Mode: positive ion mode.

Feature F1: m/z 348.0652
abundant, over 30%: 258.070 [C13H12N3OS+ loss of C2H2O4], 290.060 [C13H12N3O3S+ loss of C2H2O2], 302.060 [C14H12N3O3S+ loss of CH2O2] | less abundant, 5 to 30%: 55.935, 100.076, 100.112, 113.060 [C6H9O2+], 129.005, 150.004, 165.971, 190.101, 192.139, 196.991 [C8H5O4S+], 212.121, 214.044 [C11H8N3S+], 214.131, 228.059 [C12H10N3S+], 232.017 [C10H6N3O2S+], 240.060 [C13H10N3S+], 244.018 [C11H6N3O2S+], 254.038 [C13H8N3OS+ loss of C2H6O4], 255.808, 256.055 [C13H10N3OS+ loss of C2H4O4], 263.075, 270.036, 272.048, 274.064 [C13H12N3O2S+ loss of C2H2O3], 284.049 [C14H10N3O2S+ loss of CH2O2 + H2O], 305.048, 307.062 [C13H13N3O4S+•], 320.077, 323.058, 348.064 [C15H14N3O5S+ (precursor)]
Call: Ion formula probably C15H14N3O5S+. Observed at 7.9 min.

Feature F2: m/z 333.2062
abundant, over 30%: 333.206 [C20H29O4+ (precursor)] | less abundant, 5 to 30%: 159.117 [C12H15+], 173.132 [C13H17+], 201.163 [C15H21+], 203.107 [C13H15O2+], 241.195 [C18H25+ loss of C2H4O4], 243.210, 259.134, 259.206 [C18H27O+ loss of C2H2O3], 269.189, 287.199, 315.195 [C20H27O3+ loss of H2O] | low abundance, up to 5%: 83.086 [C6H11+], 231.103 [C14H15O3+], 231.137 [C15H19O2+]
Call: C20H29O4+; most likely C20H28O4 as [M+H]+. No structure assigned. Observed at 8.1 min.

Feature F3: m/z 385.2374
abundant, over 30%: 385.237 [C24H33O4+ (precursor)] | less abundant, 5 to 30%: 253.194, 271.206 [C19H27O+], 339.231, 349.216 [C24H29O2+ loss of 2 H2O], 367.227 [C24H31O3+ loss of H2O] | low abundance, up to 5%: 94.121, 159.117 [C12H15+], 161.132 [C12H17+], 205.085, 218.773, 218.798, 255.211 [C19H27+], 286.056, 303.329, 321.222 [C23H29O+ loss of CH2O2 + H2O]
Call: C24H33O4+; most likely C24H32O4 as [M+H]+. No structure assigned. Observed at 8.8 min.
Possible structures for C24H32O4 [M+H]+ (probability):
  Resibufogenin, CC12CCC(O)CC1CCC1C2CCC2(C)C(c3ccc(=O)oc3)CC3OC312 (0.39)
  Scillarenin, CC12CCC(O)C=C1CCC1C2CCC2(C)C(c3ccc(=O)oc3)CCC12O (0.17)
  CC12CCC(O)CC1CCC1C2CCC2(C)C(c3ccoc(=O)c3)CC(=O)C12 (0.05)
  something else (0.39)

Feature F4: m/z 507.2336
abundant, over 30%: 155.107 [C9H15O2+], 164.034 [C8H6NO3+], 247.071 [C12H11N2O4+] | less abundant, 5 to 30%: 182.045 [C8H8NO4+], 219.076 [C11H11N2O3+], 243.159 [C13H23O4+], 265.082 [C12H13N2O5+], 303.347
Call: C25H35N2O9+; most likely C25H34N2O9 as [M+H]+. No structure assigned. Observed at 9.3 min.
Possible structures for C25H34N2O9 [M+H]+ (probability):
  Antimycin A4a, CCCCC1C(=O)OC(C)C(NC(=O)c2cccc(NC=O)c2O)C(=O)OC(C)C1OC(=O)C(C)C (0.12)
  Antimycin A4, CCCCC1C(=O)OC(C)C(NC(=O)c2cccc(NC=O)c2O)C(=O)OC(C)C1OC(=O)CCC (0.11)
  something else (0.77)

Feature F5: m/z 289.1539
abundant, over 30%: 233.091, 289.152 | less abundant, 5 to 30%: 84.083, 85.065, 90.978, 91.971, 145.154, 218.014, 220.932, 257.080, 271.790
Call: Mass differences fit C4H8 to 233.091. Fragments with one fitting formula: 85.065 C5H9O+. Observed at 9.8 min.

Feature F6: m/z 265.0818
abundant, over 30%: 237.087 [C11H13N2O4+ loss of CO], 265.081 [C12H13N2O5+ (precursor)] | less abundant, 5 to 30%: 128.954, 164.035 [C8H6NO3+]
Call: C12H13N2O5+; most likely C12H12N2O5 as [M+H]+. No structure assigned. Observed at 10.7 min.

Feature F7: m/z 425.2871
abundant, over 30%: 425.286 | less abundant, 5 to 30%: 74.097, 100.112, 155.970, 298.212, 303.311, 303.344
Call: Fragments with one fitting formula: 100.112 C6H14N+, 74.097 C4H12N+. Observed at 10.9 min.

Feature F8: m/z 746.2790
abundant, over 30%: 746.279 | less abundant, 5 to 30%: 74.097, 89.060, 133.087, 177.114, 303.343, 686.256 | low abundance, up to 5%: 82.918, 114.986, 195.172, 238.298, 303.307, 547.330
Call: Fragments with one fitting formula: 133.087 C6H13O3+, 89.060 C4H9O2+, 74.097 C4H12N+. Observed at 11.2 min.

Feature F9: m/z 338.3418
abundant, over 30%: 338.342 [C22H44NO+ (precursor)] | less abundant, 5 to 30%: 57.071 [C4H9+], 81.070 [C6H9+], 83.086 [C6H11+], 95.086 [C7H11+], 97.101 [C7H13+], 109.102 [C8H13+], 111.117 [C8H15+], 123.118, 128.107 [C7H14NO+], 135.117 [C10H15+], 149.133 [C11H17+], 163.148 [C12H19+], 203.066, 218.219, 303.304, 321.316 [C22H41O+ loss of NH3] | low abundance, up to 5%: 74.097 [C4H12N+], 105.024, 109.978, 135.003, 165.900
Call: Tentatively the lipid FA 22:1 amide (C22H43NO, [M+H]+). Observed at 13.1 min.

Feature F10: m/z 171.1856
abundant, over 30%: 100.113 [C6H14N+ loss of C4H9N] | less abundant, 5 to 30%: 72.045, 89.071, 128.144 [C8H18N+ loss of C2H5N] | low abundance, up to 5%: 171.185 [C10H23N2+ (precursor)]
Call: C10H23N2+; most likely C10H22N2 as [M+H]+. No structure assigned. Observed at 13.9 min.

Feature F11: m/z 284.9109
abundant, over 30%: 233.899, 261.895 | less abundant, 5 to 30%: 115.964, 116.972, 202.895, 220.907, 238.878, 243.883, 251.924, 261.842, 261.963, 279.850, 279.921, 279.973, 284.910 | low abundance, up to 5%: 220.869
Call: Likely inorganic or metal-containing ion. Observed at 14.0 min.

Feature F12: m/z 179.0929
abundant, over 30%: 137.082 [C6H9N4+ loss of C2H2O], 155.975 | less abundant, 5 to 30%: 95.061 [C5H7N2+ loss of C3H4N2O], 102.948, 140.951, 179.092 [C8H11N4O+ (precursor)] | low abundance, up to 5%: 142.967
Call: C8H11N4O+; most likely C8H10N4O as [M+H]+. No structure assigned. This scan alone may not settle the call. Observed at 14.7 min.

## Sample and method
MS platform: Q Exactive HF
Preparation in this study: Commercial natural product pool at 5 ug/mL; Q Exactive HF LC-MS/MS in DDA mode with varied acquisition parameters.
Method: DDA, NCE 20
Dose: 5 ug/mL
Material: commercial natural products pool
Study: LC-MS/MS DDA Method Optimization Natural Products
